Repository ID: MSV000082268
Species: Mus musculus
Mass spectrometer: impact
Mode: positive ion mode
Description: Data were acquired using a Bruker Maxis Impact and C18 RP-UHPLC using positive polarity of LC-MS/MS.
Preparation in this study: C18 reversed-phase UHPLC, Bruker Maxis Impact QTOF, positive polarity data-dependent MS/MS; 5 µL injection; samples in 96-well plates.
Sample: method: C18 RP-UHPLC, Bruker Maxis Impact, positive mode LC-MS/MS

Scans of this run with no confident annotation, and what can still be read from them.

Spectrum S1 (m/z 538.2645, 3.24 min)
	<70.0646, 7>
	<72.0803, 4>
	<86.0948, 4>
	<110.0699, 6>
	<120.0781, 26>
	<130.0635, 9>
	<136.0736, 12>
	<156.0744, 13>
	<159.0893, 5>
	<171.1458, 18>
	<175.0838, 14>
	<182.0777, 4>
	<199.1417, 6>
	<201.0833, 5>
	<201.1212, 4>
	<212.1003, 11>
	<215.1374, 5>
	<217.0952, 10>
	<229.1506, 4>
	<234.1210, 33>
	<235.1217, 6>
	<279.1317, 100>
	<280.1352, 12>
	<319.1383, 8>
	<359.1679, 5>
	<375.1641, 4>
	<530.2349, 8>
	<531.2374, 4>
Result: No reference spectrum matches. No formula scored well. Fragments with one fitting formula: 130.0635 C9H8N+, 70.0646 C4H8N+.

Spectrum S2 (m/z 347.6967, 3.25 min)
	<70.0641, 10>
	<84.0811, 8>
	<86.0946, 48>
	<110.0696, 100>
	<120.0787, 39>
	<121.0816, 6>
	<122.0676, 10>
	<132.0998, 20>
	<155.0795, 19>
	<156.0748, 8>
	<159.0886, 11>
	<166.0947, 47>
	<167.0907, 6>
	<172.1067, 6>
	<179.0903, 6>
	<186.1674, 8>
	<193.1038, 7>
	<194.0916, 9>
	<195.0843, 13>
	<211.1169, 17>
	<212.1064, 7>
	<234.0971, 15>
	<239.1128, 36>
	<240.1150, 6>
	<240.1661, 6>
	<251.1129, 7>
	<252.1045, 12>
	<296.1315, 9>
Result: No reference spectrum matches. No formula scored well. Fragments with one fitting formula: 86.0946 C5H12N+, 84.0811 C5H10N+, 70.0641 C4H8N+.

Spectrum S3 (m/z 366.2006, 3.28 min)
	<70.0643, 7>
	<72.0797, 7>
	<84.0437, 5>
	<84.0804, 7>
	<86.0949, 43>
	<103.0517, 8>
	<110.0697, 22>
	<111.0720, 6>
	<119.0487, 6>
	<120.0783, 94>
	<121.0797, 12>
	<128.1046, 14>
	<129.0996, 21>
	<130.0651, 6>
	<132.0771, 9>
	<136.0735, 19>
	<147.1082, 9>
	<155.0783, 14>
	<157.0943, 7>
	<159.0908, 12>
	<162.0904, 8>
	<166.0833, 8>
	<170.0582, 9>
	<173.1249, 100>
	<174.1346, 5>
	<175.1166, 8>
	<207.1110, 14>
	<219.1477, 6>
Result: Composition C18H28N3O5+; not identified further. Likely class: Polypeptides. A better scan would help confirm this.
Annotated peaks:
219.1477 C13H19N2O+
207.1110 C11H15N2O2+
170.0582 C11H8NO+
166.0833 C9H12NO2+
162.0904 C10H12NO+
159.0908 C10H11N2+
157.0943 C7H13N2O2+
129.0996 C6H13N2O+
128.1046 C7H14NO+
119.0487 C8H7O+
110.0697 C5H8N3+
86.0949 C5H12N+
84.0804 C5H10N+
84.0437 C4H6NO+
72.0797 C4H10N+
70.0643 C4H8N+

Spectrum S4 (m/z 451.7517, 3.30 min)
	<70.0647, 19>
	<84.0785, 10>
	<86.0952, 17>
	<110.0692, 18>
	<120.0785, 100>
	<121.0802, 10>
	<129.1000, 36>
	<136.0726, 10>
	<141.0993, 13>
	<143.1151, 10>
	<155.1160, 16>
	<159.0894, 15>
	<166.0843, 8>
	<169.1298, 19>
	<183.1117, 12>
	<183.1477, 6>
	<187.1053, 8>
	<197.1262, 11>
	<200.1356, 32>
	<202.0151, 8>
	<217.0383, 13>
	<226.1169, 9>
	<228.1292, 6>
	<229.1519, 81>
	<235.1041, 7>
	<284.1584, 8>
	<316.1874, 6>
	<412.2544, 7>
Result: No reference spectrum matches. No formula scored well. Fragments with one fitting formula: 86.0952 C5H12N+, 70.0647 C4H8N+.

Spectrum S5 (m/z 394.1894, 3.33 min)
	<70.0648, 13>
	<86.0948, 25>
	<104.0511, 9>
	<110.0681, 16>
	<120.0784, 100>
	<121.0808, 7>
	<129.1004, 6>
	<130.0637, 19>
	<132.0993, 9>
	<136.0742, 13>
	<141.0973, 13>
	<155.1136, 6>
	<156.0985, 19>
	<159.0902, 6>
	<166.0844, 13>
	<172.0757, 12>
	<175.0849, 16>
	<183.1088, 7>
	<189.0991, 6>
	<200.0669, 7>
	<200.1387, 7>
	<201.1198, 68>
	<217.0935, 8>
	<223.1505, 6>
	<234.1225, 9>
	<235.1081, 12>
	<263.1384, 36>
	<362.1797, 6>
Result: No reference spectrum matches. No formula scored well. Fragments with one fitting formula: 130.0637 C9H8N+, 86.0948 C5H12N+, 70.0648 C4H8N+.

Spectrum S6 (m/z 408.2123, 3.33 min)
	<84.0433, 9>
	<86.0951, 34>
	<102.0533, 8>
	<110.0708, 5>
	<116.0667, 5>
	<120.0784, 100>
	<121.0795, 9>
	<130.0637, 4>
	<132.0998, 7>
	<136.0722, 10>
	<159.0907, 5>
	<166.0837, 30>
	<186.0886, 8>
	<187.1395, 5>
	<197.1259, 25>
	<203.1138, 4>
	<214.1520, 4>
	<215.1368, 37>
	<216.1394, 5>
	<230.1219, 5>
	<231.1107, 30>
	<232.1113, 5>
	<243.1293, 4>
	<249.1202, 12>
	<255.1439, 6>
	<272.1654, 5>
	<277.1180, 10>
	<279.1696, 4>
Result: Ion C20H30N3O6+, likely [M+H]+ of C20H29N3O6; structure open.
Annotated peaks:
249.1202 C13H17N2O3+
231.1107 C13H15N2O2+
215.1368 C10H19N2O3+
214.1520 C10H20N3O2+
197.1259 C10H17N2O2+
186.0886 C12H12NO+
166.0837 C9H12NO2+
159.0907 C10H11N2+
132.0998 C6H14NO2+
110.0708 C5H8N3+
102.0533 C4H8NO2+
86.0951 C5H12N+
84.0433 C4H6NO+
Structure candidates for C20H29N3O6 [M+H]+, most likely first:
Ile-Glu-Phe, CCC(C)C(N)C(=O)NC(CCC(=O)O)C(=O)NC(Cc1ccccc1)C(=O)O (17%)
Leu-Glu-Phe, CC(C)CC(N)C(=O)NC(CCC(=O)O)C(=O)NC(Cc1ccccc1)C(=O)O (13%)
something else (70%)

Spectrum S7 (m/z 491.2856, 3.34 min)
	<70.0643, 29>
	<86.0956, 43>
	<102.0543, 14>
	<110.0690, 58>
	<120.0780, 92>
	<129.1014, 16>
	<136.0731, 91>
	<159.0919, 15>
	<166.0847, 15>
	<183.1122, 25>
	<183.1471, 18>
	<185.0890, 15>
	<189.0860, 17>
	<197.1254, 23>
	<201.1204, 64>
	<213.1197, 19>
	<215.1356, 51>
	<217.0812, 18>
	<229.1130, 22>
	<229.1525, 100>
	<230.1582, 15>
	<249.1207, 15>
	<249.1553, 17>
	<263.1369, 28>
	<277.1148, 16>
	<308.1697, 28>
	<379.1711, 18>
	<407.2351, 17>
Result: Tentative composition C25H39N4O6+.
Annotated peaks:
407.2351 C21H33N3O5+•
308.1697 C16H24N2O4+•
277.1148 C14H17N2O4+
263.1369 C14H19N2O3+
249.1553 C14H21N2O2+
249.1207 C13H17N2O3+
229.1525 C11H21N2O3+
229.1130 C5H17N4O6+
217.0812 C8H13N2O5+
215.1356 C10H19N2O3+
213.1197 C10H17N2O3+
201.1204 C9H17N2O3+
197.1254 C10H17N2O2+
189.0860 C7H13N2O4+
185.0890 C8H13N2O3+
183.1471 C10H19N2O+
183.1122 C9H15N2O2+
166.0847 C9H12NO2+
129.1014 C6H13N2O+
110.0690 C5H8N3+
102.0543 C4H8NO2+
86.0956 C5H12N+
70.0643 C4H8N+
Structure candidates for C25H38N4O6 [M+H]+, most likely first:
tyrosyl-l-valyl-l-prolyl-l-leucine, CC(C)CC(NC(=O)C1CCCN1C(=O)C(NC(=O)C(N)Cc1ccc(O)cc1)C(C)C)C(=O)O (21%)
something else (79%)

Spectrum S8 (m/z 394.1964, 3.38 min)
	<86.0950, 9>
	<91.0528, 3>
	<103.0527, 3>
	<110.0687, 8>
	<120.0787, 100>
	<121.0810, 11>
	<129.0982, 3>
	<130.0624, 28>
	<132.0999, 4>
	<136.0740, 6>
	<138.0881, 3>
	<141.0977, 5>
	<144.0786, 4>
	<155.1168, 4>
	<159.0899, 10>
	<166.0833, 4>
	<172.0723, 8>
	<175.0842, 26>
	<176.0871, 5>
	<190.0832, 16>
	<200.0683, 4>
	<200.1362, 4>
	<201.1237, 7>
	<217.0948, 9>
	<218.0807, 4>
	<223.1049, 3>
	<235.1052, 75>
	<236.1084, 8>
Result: Ion C19H28N3O6+, likely [M+H]+ of C19H27N3O6; structure open. Likely class: Polypeptides.
Annotated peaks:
235.1052 C12H15N2O3+
217.0948 C12H13N2O2+
200.1362 C9H18N3O2+
190.0832 C11H12NO2+
175.0842 C10H11N2O+
159.0899 C10H11N2+
155.1168 C8H15N2O+
132.0999 C6H14NO2+
86.0950 C5H12N+
Structure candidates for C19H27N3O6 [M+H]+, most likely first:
Asp-Phe-Ile, CCC(C)C(NC(=O)C(Cc1ccccc1)NC(=O)C(N)CC(=O)O)C(=O)O (8%)
Asp-Phe-Leu, CC(C)CC(NC(=O)C(Cc1ccccc1)NC(=O)C(N)CC(=O)O)C(=O)O (6%)
something else (86%)

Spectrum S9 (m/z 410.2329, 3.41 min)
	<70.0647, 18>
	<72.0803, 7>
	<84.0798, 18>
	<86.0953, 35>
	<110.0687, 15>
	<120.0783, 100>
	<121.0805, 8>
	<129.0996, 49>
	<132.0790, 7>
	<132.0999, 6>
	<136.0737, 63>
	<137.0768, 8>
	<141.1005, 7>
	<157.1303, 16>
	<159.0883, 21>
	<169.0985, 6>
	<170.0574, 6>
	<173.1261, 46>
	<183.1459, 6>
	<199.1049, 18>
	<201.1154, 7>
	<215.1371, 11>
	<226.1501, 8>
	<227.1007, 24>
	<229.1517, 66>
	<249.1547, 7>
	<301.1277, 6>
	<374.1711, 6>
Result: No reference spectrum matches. No formula scored well. Fragments with one fitting formula: 132.0790 C9H10N+, 86.0953 C5H12N+, 84.0798 C5H10N+, 72.0803 C4H10N+, 70.0647 C4H8N+.

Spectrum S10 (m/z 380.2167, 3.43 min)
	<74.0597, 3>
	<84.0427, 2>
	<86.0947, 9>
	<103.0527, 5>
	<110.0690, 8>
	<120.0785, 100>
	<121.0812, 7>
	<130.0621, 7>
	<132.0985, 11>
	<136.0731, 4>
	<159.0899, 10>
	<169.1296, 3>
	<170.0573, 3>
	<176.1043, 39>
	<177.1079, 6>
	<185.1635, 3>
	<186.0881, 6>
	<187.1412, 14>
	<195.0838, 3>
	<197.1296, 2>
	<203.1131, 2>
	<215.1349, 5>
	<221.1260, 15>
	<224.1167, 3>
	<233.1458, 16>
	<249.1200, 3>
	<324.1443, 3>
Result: Tentatively Phe-Leu-Thr, CC(C)CC(NC(=O)C(N)Cc1ccccc1)C(=O)NC(C(=O)O)C(C)O or a related isomer (C19H29N3O5, [M+H]+).
Annotated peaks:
233.1458 C10H21N2O4+
221.1260 C12H17N2O2+
187.1412 C9H19N2O2+
186.0881 C12H12NO+
176.1043 C11H14NO+
159.0899 C10H11N2+
110.0690 C5H8N3+
103.0527 C8H7+
86.0947 C5H12N+

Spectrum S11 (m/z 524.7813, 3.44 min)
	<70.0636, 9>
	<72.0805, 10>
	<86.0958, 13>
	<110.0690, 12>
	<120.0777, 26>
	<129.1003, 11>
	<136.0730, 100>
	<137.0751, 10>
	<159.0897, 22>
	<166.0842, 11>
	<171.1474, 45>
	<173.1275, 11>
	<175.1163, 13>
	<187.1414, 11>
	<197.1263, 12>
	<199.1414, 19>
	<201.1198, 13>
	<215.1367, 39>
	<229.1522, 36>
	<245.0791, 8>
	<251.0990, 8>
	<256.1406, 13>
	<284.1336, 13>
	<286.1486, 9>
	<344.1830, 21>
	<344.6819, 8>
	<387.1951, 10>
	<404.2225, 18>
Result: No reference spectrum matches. No formula scored well. Fragments with one fitting formula: 159.0897 C10H11N2+, 86.0958 C5H12N+, 72.0805 C4H10N+, 70.0636 C4H8N+.

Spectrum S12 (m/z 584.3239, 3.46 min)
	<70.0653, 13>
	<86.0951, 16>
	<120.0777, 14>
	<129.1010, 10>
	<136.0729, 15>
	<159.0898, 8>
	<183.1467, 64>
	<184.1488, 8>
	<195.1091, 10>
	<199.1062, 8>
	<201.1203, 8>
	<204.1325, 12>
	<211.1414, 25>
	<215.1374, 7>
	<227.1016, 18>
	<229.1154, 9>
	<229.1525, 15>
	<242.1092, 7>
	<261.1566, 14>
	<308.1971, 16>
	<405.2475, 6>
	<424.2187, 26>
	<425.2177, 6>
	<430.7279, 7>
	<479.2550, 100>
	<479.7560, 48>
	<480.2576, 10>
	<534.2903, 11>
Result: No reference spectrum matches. No formula scored well. Fragments with one fitting formula: 159.0898 C10H11N2+, 86.0951 C5H12N+, 70.0653 C4H8N+.

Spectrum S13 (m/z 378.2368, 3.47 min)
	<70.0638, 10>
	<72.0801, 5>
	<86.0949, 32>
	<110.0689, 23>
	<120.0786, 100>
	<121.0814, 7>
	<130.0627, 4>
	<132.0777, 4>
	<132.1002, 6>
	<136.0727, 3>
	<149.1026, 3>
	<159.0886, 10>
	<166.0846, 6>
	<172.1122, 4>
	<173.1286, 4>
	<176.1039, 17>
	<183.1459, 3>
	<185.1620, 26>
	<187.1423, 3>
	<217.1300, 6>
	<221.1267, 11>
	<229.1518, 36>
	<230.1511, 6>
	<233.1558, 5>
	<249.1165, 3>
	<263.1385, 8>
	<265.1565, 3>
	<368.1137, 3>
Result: Tentatively Ile-Phe-Val, CCC(C)C(N)C(=O)NC(Cc1ccccc1)C(=O)NC(C(=O)O)C(C)C or a related isomer (C20H31N3O4, [M+H]+).
Annotated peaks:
230.1511 C15H20NO+
229.1518 C11H21N2O3+
221.1267 C12H17N2O2+
217.1300 C13H17N2O+
185.1620 C10H21N2O+
176.1039 C11H14NO+
166.0846 C9H12NO2+
132.1002 C6H14NO2+
110.0689 C5H8N3+
86.0949 C5H12N+
72.0801 C4H10N+
70.0638 C4H8N+

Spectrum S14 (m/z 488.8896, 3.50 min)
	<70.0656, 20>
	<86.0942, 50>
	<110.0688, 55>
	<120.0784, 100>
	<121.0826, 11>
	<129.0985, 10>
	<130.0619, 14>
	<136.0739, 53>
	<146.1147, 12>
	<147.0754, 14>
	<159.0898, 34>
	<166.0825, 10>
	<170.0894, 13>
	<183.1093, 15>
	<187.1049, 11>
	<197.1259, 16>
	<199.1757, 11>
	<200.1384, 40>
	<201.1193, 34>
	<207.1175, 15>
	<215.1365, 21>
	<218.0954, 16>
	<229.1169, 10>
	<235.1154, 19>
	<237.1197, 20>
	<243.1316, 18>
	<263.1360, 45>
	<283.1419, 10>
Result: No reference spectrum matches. No formula scored well. Fragments with one fitting formula: 159.0898 C10H11N2+, 70.0656 C4H8N+.

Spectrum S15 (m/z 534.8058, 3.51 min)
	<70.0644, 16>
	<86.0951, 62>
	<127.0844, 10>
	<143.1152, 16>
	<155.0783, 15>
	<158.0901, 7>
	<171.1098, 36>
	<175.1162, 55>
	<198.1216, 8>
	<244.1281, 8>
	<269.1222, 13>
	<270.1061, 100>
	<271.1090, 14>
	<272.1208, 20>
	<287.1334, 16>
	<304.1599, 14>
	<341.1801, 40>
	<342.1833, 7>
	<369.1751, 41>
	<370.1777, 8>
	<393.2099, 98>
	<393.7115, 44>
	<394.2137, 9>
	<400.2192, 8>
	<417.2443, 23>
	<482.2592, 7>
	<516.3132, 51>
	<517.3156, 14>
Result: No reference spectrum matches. No formula scored well. Fragments with one fitting formula: 86.0951 C5H12N+, 70.0644 C4H8N+.

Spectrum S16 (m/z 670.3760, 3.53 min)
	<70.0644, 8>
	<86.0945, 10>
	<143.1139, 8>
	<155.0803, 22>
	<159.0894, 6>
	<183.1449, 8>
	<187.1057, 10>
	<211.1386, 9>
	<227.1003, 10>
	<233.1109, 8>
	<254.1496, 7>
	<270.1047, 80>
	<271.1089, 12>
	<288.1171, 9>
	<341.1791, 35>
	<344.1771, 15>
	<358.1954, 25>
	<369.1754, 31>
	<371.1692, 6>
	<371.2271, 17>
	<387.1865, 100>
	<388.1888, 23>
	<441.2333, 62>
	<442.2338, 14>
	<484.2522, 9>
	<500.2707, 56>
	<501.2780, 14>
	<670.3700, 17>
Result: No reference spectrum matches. No formula scored well. Fragments with one fitting formula: 86.0945 C5H12N+, 70.0644 C4H8N+.

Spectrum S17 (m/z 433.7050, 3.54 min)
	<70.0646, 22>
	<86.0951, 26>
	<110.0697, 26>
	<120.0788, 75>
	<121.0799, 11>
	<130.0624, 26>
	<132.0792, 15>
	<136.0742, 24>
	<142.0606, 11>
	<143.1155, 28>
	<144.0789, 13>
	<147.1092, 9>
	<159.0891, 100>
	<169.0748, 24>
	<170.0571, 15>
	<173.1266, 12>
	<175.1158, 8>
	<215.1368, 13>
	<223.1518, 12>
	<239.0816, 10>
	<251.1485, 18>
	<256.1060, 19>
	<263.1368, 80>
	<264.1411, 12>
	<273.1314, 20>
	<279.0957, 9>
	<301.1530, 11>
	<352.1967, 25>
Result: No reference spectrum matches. No formula scored well. Fragments with one fitting formula: 144.0789 C10H10N+, 132.0792 C9H10N+, 86.0951 C5H12N+, 70.0646 C4H8N+.

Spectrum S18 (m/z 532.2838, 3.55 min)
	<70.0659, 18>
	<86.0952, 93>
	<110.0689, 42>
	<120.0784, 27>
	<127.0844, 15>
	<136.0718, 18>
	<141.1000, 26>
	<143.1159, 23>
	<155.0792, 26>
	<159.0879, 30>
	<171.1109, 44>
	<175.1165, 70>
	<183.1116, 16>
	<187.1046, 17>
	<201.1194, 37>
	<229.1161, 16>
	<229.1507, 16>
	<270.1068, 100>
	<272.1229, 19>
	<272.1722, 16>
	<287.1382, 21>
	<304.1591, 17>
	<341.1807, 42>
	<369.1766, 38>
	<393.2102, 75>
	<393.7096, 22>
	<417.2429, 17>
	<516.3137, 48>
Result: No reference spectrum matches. No formula scored well. Fragments with one fitting formula: 86.0952 C5H12N+.

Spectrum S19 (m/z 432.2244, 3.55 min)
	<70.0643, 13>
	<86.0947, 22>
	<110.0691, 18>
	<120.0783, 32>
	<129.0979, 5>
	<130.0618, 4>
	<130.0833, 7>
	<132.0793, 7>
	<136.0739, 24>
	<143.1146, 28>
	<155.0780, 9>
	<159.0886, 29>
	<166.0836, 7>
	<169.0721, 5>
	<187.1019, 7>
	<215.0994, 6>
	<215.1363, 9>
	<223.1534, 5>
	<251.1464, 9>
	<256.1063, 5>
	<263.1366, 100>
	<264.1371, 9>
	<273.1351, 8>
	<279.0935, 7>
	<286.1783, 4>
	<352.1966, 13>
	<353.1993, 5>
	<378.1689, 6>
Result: Ion C21H30N5O5+, likely [M+H]+ of C21H29N5O5; structure open. A better scan would help confirm this.
Annotated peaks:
286.1783 C18H24NO2+
279.0935 C13H15N2O5+
273.1351 C19H17N2+
263.1366 C14H19N2O3+
256.1063 C14H14N3O2+
251.1464 C12H19N4O2+
223.1534 C11H19N4O+
215.1363 C10H19N2O3+
215.0994 C9H15N2O4+
166.0836 C9H12NO2+
132.0793 C9H10N+
110.0691 C5H8N3+
86.0947 C5H12N+
70.0643 C4H8N+
